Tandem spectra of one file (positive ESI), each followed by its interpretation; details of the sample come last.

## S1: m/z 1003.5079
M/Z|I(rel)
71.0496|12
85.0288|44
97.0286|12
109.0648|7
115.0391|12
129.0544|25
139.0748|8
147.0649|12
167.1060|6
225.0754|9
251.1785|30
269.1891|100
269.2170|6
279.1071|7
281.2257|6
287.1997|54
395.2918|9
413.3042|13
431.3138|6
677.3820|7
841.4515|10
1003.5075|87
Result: Small ions: 129.0544 C6H9O3+, 115.0391 C5H7O3+, 109.0648 C7H9O+, 97.0286 C5H5O2+, 85.0288 C4H5O2+, 71.0496 C4H7O+. RT = 4.6 min

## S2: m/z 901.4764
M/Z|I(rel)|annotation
69.0705|4|C5H9+
71.0497|11|C4H7O+
85.0288|37|C4H5O2+
109.0650|5|C7H9O+
115.0754|6|C6H11O2+
127.0388|5|
129.0545|21|C6H9O3+
139.0752|4|
145.0492|3|
147.0649|9|C6H11O4+
167.1064|6|C10H15O2+
241.1942|4|
251.1787|33|C19H23+
269.1894|100|C19H25O+
281.2249|3|
287.2000|39|C19H27O2+
377.2822|3|
395.2933|8|C27H39O2+
413.3044|10|C27H41O3+
431.3144|4|
595.3141|4|
739.4252|6|C39H63O13+
Result: Ion C45H73O18+, likely [M+H]+ of C45H72O18; structure open. RT = 4.7 min

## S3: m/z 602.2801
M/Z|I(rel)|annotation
151.0750|5|C9H11O2+
161.0593|3|
163.0750|22|C10H11O2+
167.0700|100|C9H11O3+
177.0904|6|C11H13O2+
179.0699|6|C10H11O3+
181.0858|7|C10H13O3+
187.0750|3|
193.0856|28|C11H13O3+
201.0911|2|
205.0862|2|
219.1006|3|
233.1165|7|C14H17O3+
237.1114|7|C13H17O4+
251.1273|3|
323.1273|6|C20H19O4+
355.1532|26|
387.1792|19|
405.1899|32|C22H29O7+
Result: Tentatively COc1cc(CC(CO)C(COC2OC(CO)C(O)C(O)C2O)Cc2cc(OC)c(O)c(OC)c2)cc(OC)c1O or a related isomer (C28H40O13, [M+NH4]+). Likely class: Lignan glycosides. RT = 4.2 min.
Ranked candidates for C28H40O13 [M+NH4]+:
23% COc1cc(CC(CO)C(COC2OC(CO)C(O)C(O)C2O)Cc2cc(OC)c(O)c(OC)c2)cc(OC)c1O
4% COCC(Cc1cc(OC)c(O)c(OC)c1)C(COC1OC(CO)C(O)C(O)C1O)Cc1cc(O)c(O)c(OC)c1
3% COc1cc(CC(CO)C(CO)Cc2cc(OC)c(OC3OC(CO)C(O)C(O)C3O)c(OC)c2)cc(OC)c1O
70% not listed

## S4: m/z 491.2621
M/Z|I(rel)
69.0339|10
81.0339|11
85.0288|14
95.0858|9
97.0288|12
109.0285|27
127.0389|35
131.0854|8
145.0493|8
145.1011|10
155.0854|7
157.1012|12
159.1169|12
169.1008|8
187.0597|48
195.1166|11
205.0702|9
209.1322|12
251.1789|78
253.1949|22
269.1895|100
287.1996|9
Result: Tentative formulas, best first: C27H39O8+ (score 0.78, explains 100%). Under C27H39O8+: main product ions: 287.1996 C19H27O2+, 269.1895 C19H25O+, 253.1949 C19H25+, 251.1789 C19H23+, 209.1322 C16H17+, 205.0702 C8H13O6+, 195.1166 C15H15+, 187.0597 C8H11O5+, 169.1008 C13H13+, 159.1169 C12H15+, 157.1012 C12H13+, 155.0854 C12H11+, 145.1011 C11H13+, 145.0493 C6H9O4+, 131.0854 C10H11+, 109.0285 C6H5O2+, 97.0288 C5H5O2+, 95.0858 C7H11+, 85.0288 C4H5O2+, 81.0339 C5H5O+, 69.0339 C4H5O+. RT = 4.8 min

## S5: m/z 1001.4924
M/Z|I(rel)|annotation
71.0497|15|C4H7O+
73.0289|6|C3H5O2+
85.0288|45|C4H5O2+
97.0286|16|C5H5O2+
113.0597|5|C6H9O2+
115.0390|14|C5H7O3+
129.0544|23|C6H9O3+
139.0751|5|C8H11O2+
145.0493|5|C6H9O4+
147.0649|8|C6H11O4+
165.0905|6|C10H13O2+
225.0751|12|C11H13O5+
241.1945|5|C18H25+
243.0855|5|C11H15O6+
251.1788|35|C19H23+
269.1893|100|C19H25O+
279.1064|5|C11H19O8+
287.1998|57|C19H27O2+
393.2776|8|C27H37O2+
411.2883|10|C27H39O3+
419.2418|5|C24H35O6+
429.2988|7|C27H41O4+
Result: Ion C49H77O21+, likely [M+H]+ of C49H76O21; structure open. Likely class: Steroids and steroid derivatives. RT = 4.6 min

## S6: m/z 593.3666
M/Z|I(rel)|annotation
69.0704|6|C5H9+
85.0289|8|C4H5O2+
97.0653|3|
109.0651|4|C7H9O+
115.0754|13|C6H11O2+
127.0389|3|
139.0753|19|C8H11O2+
145.0492|3|
149.1324|8|C11H17+
157.1012|3|
159.1162|3|
161.1318|2|
167.1063|7|C10H15O2+
225.1630|4|
241.1944|7|C18H25+
251.1788|24|C19H23+
269.1895|49|C19H25O+
281.2253|4|
287.2000|100|C19H27O2+
299.2354|3|
431.3147|31|C27H43O4+
593.3675|6|precursor
Result: Ion C33H53O9+, likely [M+H]+ of C33H52O9; structure open. RT = 4.6 min

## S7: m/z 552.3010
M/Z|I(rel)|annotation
85.0289|14|C4H5O2+
102.0553|15|
119.0859|5|C9H11+
124.9975|4|
127.0390|16|
133.1012|18|C10H13+
175.1480|60|C13H19+
187.0602|6|C8H11O5+
208.2061|11|C14H26N+
214.9822|5|
226.2152|8|
250.2155|11|C16H28NO+
268.2274|37|C16H30NO2+
286.2367|75|C16H32NO3+
304.2477|100|C16H34NO4+
346.2570|9|
372.3129|7|
390.3215|20|C21H44NO5+
401.2503|5|
490.2949|5|
508.3094|16|C24H46NO10+ (loss of CO2)
552.2996|96|precursor
Result: Best ion formula, uncertain: C25H46NO12+. RT = 4.3 min

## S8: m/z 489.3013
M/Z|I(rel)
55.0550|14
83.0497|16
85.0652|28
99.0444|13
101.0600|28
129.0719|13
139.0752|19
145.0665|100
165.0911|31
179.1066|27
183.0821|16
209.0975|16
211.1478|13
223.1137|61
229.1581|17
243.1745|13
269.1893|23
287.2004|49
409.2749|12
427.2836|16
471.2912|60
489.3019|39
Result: Mass differences fit H2O to 471.2912. Small ions: 165.0911 C10H13O2+, 101.0600 C5H9O2+, 99.0444 C5H7O2+, 85.0652 C5H9O+, 83.0497 C5H7O+. RT = 4.4 min

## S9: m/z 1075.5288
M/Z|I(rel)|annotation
85.0288|24|C4H5O2+
97.0286|7|C5H5O2+
103.0393|5|C4H7O3+
109.0285|6|C6H5O2+
109.0650|7|C7H9O+
115.0393|8|C5H7O3+
115.0752|5|C6H11O2+
127.0389|13|
129.0544|11|C6H9O3+
145.0495|5|C6H9O4+
167.1064|8|C10H15O2+
187.0598|11|C8H11O5+
205.0701|19|C8H13O6+
237.0752|6|C12H13O5+
251.1789|46|C19H23+
253.1941|9|C19H25+
269.1895|100|C19H25O+
287.2002|15|C19H27O2+
395.2951|7|C27H39O2+
413.3041|13|C27H41O3+
491.2668|10|
637.3175|15|
Result: Ion C52H83O23+, likely [M+H]+ of C52H82O23; structure open. Likely class: Steroids and steroid derivatives. RT = 4.6 min

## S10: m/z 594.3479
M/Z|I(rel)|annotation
60.0451|7|C2H6NO+
69.0340|3|
85.0287|5|C4H5O2+
87.0444|7|C4H7O2+
97.0288|5|C5H5O2+
115.0389|11|C5H7O3+
133.0493|7|C5H9O4+
282.2424|17|C17H32NO2+
300.2527|100|C17H34NO3+
342.2627|6|C19H36NO4+
432.2944|7|C22H42NO7+
462.3050|40|C23H44NO8+
504.3169|3|
594.3472|58|precursor
Result: Best ion formula, uncertain: C28H52NO12+. RT = 4.4 min

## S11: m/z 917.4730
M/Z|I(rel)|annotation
71.0497|10|C4H7O+
85.0288|28|C4H5O2+
97.0287|3|
115.0754|4|
127.0388|3|
129.0545|15|C6H9O3+
147.0650|6|C6H11O4+
155.0852|4|
167.1064|3|
249.1633|30|C19H21+
251.1788|14|C19H23+
267.1738|100|C19H23O+
269.1895|29|C19H25O+
283.1701|5|C19H23O2+
285.1844|64|C19H25O2+
393.2776|9|C27H37O2+
411.2881|6|C27H39O3+
429.2266|5|C25H33O6+
429.2984|7|C27H41O4+
447.2368|4|
575.2842|13|C31H43O10+
593.2946|26|C31H45O11+
Result: Ion C45H73O19+, likely [M+H]+ of C45H72O19; structure open. Likely class: Steroids and steroid derivatives. RT = 4.3 min

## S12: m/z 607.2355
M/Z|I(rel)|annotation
101.0599|1|C5H9O2+
134.1194|1|
153.1478|2|
165.0908|16|C10H13O2+
189.0517|4|C9H10NaO3+
269.1876|2|C17H26NaO+
377.4402|1|
427.2836|3|
444.1732|4|
445.1830|29|C22H30NaO8+
445.2379|1|
589.3369|6|
607.2349|100|precursor
Result: Best ion formula, uncertain: C28H40NaO13+. RT = 4.2 min.
Ranked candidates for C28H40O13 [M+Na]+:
9% COCC(Cc1cc(OC)c(O)c(OC)c1)C(COC1OC(CO)C(O)C(O)C1O)Cc1cc(O)c(O)c(OC)c1
7% COc1cc(CC(CO)C(CO)Cc2cc(OC)c(OC3OC(CO)C(O)C(O)C3O)c(OC)c2)cc(OC)c1O
84% not listed

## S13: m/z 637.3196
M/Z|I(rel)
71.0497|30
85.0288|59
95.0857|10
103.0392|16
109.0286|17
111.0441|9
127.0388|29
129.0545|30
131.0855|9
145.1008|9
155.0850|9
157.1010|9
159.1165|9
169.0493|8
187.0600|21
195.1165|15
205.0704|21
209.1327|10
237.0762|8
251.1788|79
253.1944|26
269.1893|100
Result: Small ions: 159.1165 C12H15+, 157.1010 C12H13+, 155.0850 C12H11+, 145.1008 C11H13+, 131.0855 C10H11+, 129.0545 C6H9O3+, 111.0441 C6H7O2+, 109.0286 C6H5O2+, 103.0392 C4H7O3+, 95.0857 C7H11+, 85.0288 C4H5O2+, 71.0497 C4H7O+. Tentative formulas, best first: C33H49O12+ (score 0.32, explains 100%). RT = 4.8 min

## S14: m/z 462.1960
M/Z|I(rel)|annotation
69.0341|12|C4H5O+
73.0289|68|C3H5O2+
85.0288|66|C4H5O2+
87.0443|11|C4H7O2+
91.0392|5|C3H7O3+
97.0286|59|C5H5O2+
115.0390|72|C5H7O3+
127.0388|43|
133.0493|100|C5H9O4+
145.0492|84|C6H9O4+
150.0757|5|C5H12NO4+
151.0751|35|C9H11O2+
163.0598|32|C6H11O5+
193.0496|4|
217.0698|4|C9H13O6+
223.0596|14|C11H11O5+
229.0860|4|C14H13O3+
241.0699|18|C11H13O6+
259.0806|19|C11H15O7+
277.0913|6|C11H17O8+
295.1015|10|C11H19O9+
300.2521|13|
Result: Tentatively C=CCc1ccc(O)c(OC2OC(COC3OCC(O)C(O)C3O)C(O)C(O)C2O)c1 or a related isomer (C20H28O11, [M+NH4]+). Likely class: Organooxygen compounds. RT = 4.6 min.
Ranked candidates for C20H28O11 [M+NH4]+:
11% Forsythenside L, C=CCc1ccc(OC2OC(COC3OCC(O)C(O)C3O)C(O)C(O)C2O)c(O)c1
11% C=CCc1ccc(O)c(OC2OC(COC3OCC(O)C(O)C3O)C(O)C(O)C2O)c1
78% not listed

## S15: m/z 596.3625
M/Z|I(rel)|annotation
69.0341|4|
85.0288|8|C4H5O2+
87.0444|5|C4H7O2+
97.0287|5|C5H5O2+
115.0391|10|C5H7O3+
133.0494|7|C5H9O4+
252.1824|2|
270.1930|3|
284.2579|21|C17H34NO2+
302.2684|100|C17H36NO3+
344.2788|5|C19H38NO4+
434.3102|5|C22H44NO7+
464.3210|41|C23H46NO8+
596.3632|83|precursor
Result: Best ion formula, uncertain: C28H54NO12+. RT = 4.6 min

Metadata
Organism or sample type: Ruscus aculeatus
Acquired on: Orbitrap Fusion
Study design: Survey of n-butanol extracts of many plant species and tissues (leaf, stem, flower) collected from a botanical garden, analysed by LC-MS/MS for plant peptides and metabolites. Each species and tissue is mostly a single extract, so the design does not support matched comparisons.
Setting: botanical garden, adult live plants
Material: stem
Data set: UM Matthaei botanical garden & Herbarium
Tags: Plant peptides
Repository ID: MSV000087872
